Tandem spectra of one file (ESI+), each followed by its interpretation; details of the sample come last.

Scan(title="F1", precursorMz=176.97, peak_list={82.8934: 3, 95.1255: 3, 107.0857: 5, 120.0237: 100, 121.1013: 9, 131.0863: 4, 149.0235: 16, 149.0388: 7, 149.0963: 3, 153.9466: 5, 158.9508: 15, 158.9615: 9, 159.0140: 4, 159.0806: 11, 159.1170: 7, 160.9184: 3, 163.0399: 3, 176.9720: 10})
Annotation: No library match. No confident formula. tR 621 s.

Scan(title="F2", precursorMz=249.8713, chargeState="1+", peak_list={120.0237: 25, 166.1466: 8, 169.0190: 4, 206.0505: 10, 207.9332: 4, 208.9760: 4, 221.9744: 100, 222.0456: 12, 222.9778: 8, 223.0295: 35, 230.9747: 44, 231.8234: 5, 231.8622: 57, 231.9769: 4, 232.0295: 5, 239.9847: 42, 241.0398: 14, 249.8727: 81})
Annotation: Reads as inorganic or metal-containing ion. (p = 0.80). tR 622 s.

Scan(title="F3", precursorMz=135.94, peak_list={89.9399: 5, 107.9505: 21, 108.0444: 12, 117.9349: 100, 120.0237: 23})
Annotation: Reads as inorganic or metal-containing ion. (p = 0.80). tR 625 s.

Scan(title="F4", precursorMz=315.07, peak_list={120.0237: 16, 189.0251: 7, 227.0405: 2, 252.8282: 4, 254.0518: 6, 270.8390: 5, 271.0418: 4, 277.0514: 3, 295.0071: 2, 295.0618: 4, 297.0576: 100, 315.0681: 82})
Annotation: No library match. No confident formula. tR 627 s.

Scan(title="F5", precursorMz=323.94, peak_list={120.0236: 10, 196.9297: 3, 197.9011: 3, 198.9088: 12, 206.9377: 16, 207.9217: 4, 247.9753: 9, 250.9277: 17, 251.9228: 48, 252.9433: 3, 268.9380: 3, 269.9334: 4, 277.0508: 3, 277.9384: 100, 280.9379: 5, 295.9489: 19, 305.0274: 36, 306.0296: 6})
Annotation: Reads as inorganic or metal-containing ion. (p = 0.80). tR 641 s.

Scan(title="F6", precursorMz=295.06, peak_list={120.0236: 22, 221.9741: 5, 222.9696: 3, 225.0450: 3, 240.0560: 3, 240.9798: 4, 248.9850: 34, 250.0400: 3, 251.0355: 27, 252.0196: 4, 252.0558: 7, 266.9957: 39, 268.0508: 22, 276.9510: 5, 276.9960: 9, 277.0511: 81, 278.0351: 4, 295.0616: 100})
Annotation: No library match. No confident formula. tR 641 s.

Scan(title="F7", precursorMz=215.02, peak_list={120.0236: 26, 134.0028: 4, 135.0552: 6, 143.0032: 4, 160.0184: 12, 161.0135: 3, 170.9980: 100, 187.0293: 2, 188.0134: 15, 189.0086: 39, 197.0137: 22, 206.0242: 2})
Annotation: Likely calcium adduct ion: CaC11H11S+. (p = 0.73). tR 646 s.

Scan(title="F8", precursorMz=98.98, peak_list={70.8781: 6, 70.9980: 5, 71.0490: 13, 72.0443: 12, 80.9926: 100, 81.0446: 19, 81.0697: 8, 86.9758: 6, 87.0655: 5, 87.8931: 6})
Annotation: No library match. No confident formula. tR 655 s.

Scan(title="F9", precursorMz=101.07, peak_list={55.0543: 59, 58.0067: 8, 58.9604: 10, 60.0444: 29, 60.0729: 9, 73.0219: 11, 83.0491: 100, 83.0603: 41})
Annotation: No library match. No confident formula. Fragments with one fitting formula: 83.0603 C4H7N2+, 60.0444 C2H6NO+, 55.0543 C4H7+. tR 657 s.

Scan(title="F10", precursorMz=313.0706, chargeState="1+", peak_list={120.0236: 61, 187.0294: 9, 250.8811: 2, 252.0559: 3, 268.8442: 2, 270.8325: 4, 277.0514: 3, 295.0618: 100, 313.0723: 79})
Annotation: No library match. No confident formula. tR 663 s.

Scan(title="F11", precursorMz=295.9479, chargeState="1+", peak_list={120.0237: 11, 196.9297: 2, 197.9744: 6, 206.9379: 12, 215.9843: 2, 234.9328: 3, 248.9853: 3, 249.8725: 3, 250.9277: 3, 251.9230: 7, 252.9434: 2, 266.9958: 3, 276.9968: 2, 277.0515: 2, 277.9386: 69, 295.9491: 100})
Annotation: Reads as inorganic or metal-containing ion. (p = 0.80). tR 667 s.

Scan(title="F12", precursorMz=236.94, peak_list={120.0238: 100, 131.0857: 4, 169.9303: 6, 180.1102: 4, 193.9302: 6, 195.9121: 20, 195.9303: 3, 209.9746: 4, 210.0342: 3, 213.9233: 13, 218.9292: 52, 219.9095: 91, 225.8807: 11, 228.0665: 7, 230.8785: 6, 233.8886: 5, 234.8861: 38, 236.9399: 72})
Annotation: Reads as inorganic or metal-containing ion. (p = 0.80). tR 668 s.

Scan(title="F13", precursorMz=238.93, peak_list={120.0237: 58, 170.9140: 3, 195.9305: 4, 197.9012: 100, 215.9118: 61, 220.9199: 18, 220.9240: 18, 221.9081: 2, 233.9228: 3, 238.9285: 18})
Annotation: Reads as inorganic or metal-containing ion. (p = 0.80). tR 678 s.

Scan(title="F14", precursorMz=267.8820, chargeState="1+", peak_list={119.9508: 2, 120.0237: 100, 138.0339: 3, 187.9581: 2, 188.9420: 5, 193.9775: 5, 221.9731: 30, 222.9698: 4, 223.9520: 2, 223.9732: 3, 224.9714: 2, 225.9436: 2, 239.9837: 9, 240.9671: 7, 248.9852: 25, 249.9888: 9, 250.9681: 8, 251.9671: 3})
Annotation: Reads as inorganic or metal-containing ion. (p = 0.80). tR 679 s.

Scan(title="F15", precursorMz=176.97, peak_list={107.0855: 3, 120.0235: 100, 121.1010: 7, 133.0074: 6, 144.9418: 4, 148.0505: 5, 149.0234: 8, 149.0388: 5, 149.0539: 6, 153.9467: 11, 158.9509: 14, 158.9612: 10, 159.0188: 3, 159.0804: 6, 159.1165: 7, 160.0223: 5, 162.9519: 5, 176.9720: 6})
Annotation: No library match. No confident formula. tR 682 s.

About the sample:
Source given for the study: environmental samples
Mass spectrometer: LTQ Orbitrap Velos Pro
Sample: treatment: DBNPA biocide; setting: Laurel stream; health: hydraulic fracturing impacted; microcosm type: biotic; time: day 14; material: stream water
Data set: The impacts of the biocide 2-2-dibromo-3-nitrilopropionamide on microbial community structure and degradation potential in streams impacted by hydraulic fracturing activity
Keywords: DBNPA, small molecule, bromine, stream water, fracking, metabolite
